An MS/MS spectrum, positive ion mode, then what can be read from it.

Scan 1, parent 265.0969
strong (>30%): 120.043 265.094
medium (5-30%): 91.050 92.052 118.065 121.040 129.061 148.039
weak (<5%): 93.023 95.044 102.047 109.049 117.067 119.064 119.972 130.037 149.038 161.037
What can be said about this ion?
Ion C16H13N2O2+, likely [M+H]+ of C16H12N2O2; structure open. RT = 15.4 min.
Ranked candidates for C16H12N2O2 [M+H]+: 6% O=C1Nc2ccccc2C(=O)N2c3ccccc3CC12 | 4% 3-benzylidene-1H-1,4-benzodiazepine-2,5-dione, O=C1Nc2ccccc2C(=O)NC1=Cc1ccccc1 (in silico) | 3% 2-[2-(2-cyanophenoxy)ethoxy]benzonitrile, N#Cc1ccccc1OCCOc1ccccc1C#N | 87% something else
Peak assignments: 265.094 C16H13N2O2+ precursor | 148.039 C8H6NO2+ | 121.040 C6H5N2O+ | 120.043 C7H6NO+ | 118.065 C8H8N+

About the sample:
Sample origin: Bacteria (unidentified marine isolate)
MS platform: micrOTOF-Q II
Study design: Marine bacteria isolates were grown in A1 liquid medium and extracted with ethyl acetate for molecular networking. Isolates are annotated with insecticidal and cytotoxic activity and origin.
Run details: extract: ethyl acetate; insecticidal activity class: C; medium: A1 liquid medium; method: C18 reverse phase, ESI positive, micrOTOF-Q II; material: bacterial culture extract
Dataset: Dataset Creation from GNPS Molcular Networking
Keywords: Marine, Bacteria
Repository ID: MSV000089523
